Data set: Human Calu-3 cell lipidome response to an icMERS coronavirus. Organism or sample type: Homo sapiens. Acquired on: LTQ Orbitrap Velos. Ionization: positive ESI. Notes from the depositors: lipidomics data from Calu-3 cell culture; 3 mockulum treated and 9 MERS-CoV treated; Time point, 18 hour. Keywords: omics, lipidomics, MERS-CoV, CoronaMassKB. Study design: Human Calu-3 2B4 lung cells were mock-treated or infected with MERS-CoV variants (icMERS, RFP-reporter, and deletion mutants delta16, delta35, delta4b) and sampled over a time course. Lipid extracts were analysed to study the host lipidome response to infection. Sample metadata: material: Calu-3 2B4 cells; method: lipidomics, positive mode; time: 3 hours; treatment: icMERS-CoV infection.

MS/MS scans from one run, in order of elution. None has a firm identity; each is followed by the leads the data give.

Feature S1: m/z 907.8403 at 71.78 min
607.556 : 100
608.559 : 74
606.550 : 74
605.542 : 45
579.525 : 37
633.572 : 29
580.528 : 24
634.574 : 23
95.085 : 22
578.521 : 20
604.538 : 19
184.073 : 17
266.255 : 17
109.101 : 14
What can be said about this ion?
The ion is C56H111N2O6+. This ion alone may not settle the call.

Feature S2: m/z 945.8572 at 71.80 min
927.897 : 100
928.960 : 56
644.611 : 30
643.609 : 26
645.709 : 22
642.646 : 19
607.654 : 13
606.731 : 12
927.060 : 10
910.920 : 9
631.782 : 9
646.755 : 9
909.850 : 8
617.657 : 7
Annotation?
Best ion formula, uncertain: C59H113N2O6+. This ion alone may not settle the call.

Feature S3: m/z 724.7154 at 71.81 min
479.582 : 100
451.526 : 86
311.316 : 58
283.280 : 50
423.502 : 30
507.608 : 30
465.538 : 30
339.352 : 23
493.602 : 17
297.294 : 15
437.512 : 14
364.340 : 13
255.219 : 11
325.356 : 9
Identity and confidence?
Best ion formula, uncertain: C46H94NO4+.

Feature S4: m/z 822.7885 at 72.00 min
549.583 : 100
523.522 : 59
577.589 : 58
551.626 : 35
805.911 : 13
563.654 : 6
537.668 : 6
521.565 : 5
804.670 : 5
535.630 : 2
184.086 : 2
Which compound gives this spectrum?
Best ion formula, uncertain: C52H104NO5+.

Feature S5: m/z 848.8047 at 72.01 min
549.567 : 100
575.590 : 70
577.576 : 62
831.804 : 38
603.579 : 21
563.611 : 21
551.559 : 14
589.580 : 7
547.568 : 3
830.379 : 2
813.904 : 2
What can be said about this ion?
Best ion formula, uncertain: C54H106NO5+. A better scan would help confirm this.

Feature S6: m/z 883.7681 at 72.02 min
599.598 : 100 C38H79O4+
627.645 : 82 C44H83O+
601.622 : 73
579.642 : 14 C40H83O+
577.619 : 13
605.704 : 11
581.684 : 6
580.646 : 6
552.740 : 5
582.665 : 5
573.666 : 5
600.607 : 5
571.652 : 4
629.678 : 4
What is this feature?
C55H104NaO6+; most likely C55H104O6 as [M+Na]+. No structure assigned. Likely class: Glycerolipids. A better scan would help confirm this. Estimated probability 0.91.

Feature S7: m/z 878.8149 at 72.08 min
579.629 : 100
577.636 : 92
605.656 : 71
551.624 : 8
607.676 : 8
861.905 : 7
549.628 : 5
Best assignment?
Best ion formula, uncertain: C55H108NO6+. A better scan would help confirm this.

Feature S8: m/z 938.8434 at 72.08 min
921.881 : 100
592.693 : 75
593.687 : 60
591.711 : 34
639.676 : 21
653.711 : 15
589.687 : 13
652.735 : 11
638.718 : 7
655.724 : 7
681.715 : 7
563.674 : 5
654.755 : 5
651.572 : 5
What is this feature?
Best ion formula, uncertain: C61H110NO5+. What was isolated is the M+2 isotope of that ion.

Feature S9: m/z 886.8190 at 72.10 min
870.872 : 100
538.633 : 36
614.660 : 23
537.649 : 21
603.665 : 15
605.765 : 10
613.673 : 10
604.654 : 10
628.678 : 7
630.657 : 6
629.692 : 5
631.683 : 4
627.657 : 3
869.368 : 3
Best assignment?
Best ion formula, uncertain: C57H108NO5+. A better scan would help confirm this. Much of the strong signal is not assigned to this ion.

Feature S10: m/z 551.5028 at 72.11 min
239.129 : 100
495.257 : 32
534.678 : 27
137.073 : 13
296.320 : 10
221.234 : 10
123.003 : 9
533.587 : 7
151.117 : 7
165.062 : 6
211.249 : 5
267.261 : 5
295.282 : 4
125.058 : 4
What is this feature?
Best ion formula, uncertain: C36H63N4+.

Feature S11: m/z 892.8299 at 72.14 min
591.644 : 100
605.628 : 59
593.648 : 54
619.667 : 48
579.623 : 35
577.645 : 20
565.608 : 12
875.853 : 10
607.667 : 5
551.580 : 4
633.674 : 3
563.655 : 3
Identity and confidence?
Best ion formula, uncertain: C56H110NO6+.

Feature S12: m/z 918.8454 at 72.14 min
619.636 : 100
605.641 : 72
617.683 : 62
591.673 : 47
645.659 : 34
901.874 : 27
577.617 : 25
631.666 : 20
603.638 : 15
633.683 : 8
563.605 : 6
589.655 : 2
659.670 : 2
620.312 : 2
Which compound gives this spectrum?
Best ion formula, uncertain: C58H112NO6+.

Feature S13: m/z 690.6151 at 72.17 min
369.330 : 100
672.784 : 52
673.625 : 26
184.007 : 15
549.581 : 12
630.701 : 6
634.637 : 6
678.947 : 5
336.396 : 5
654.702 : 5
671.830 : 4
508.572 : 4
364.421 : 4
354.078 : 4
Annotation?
Best ion formula, uncertain: C47H80NO2+. A better scan would help confirm this. Much of the strong signal is not assigned to this ion.

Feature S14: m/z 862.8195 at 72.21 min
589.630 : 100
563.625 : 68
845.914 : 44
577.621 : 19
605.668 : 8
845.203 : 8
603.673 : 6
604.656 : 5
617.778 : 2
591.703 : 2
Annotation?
Best ion formula, uncertain: C55H108NO5+. A better scan would help confirm this.

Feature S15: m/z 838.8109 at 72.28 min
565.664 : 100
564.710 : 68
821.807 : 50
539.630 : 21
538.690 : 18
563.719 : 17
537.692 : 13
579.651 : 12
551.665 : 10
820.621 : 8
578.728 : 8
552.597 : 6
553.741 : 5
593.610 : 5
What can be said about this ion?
Best ion formula, uncertain: C53H106NO5+. What was isolated is the M+2 isotope of that ion.
